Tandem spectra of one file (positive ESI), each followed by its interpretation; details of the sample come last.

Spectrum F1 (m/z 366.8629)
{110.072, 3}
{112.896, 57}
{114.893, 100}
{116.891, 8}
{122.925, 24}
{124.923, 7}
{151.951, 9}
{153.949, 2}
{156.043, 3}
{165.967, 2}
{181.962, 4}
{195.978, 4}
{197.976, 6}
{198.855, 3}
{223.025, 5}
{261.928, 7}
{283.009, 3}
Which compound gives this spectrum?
Reads as inorganic or metal-containing ion. Confidence 0.65. Retention 0.2 min.

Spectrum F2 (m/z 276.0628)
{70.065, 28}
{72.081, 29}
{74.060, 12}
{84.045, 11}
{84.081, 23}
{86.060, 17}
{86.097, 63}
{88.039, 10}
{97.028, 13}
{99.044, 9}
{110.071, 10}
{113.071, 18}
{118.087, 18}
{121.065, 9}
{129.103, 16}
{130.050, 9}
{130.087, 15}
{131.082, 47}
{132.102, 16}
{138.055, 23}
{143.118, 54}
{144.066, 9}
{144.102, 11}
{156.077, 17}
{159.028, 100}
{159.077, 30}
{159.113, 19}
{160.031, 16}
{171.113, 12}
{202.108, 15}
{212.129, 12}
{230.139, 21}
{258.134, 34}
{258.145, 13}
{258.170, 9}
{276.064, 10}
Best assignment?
By mass alone: 144.102 C7H14NO2+, 144.066 C6H10NO3+, 138.055 C7H8NO2+, 132.102 C6H14NO2+, 130.087 C6H12NO2+, 130.050 C5H8NO3+, 121.065 C8H9O+, 118.087 C5H12NO2+, 110.071 C5H8N3+, 99.044 C5H7O2+, 97.028 C5H5O2+, 88.039 C3H6NO2+, 86.097 C5H12N+, 86.060 C4H8NO+, 84.081 C5H10N+, 84.045 C4H6NO+, 74.060 C3H8NO+, 72.081 C4H10N+, 70.065 C4H8N+. Commonly read as 86.097 (leucine or isoleucine immonium), 84.081 (lysine or pipecolate immonium), 70.065 (proline immonium), though other structures fit. No formula scored well. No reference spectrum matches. Retention 0.4 min.

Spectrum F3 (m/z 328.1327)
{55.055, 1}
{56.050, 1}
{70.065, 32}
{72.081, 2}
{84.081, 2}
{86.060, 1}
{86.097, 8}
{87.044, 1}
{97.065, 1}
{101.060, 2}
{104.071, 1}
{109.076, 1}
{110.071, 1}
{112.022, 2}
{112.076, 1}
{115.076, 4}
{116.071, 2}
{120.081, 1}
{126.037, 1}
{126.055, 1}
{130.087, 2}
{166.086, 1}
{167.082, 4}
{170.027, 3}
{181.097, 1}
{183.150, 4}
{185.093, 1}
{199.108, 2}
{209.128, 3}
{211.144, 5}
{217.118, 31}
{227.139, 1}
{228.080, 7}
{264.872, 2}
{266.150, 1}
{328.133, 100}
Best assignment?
Formula candidates: C14H22N3O4S+, score 0.71. The first would be C14H21N3O4S as [M+H]+. Assuming C14H22N3O4S+: fragment formulas: 228.080 C9H14N3O2S+, 217.118 C9H17N2O4+, 211.144 C11H19N2O2+, 209.128 C11H17N2O2+, 199.108 C9H15N2O3+, 183.150 C10H19N2O+, 181.097 C9H13N2O2+, 170.027 C7H8NO2S+, 167.082 C8H11N2O2+, 166.086 C9H12NO2+, 130.087 C6H12NO2+, 126.055 C6H8NO2+, 116.071 C5H10NO2+, 115.076 C6H11O2+, 112.076 C6H10NO+, 112.022 C5H6NS+, 110.071 C5H8N3+, 104.071 C4H10NO2+, 101.060 C5H9O2+, 86.097 C5H12N+, 86.060 C4H8NO+, 84.081 C5H10N+, 72.081 C4H10N+, 70.065 C4H8N+. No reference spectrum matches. Retention 0.9 min.
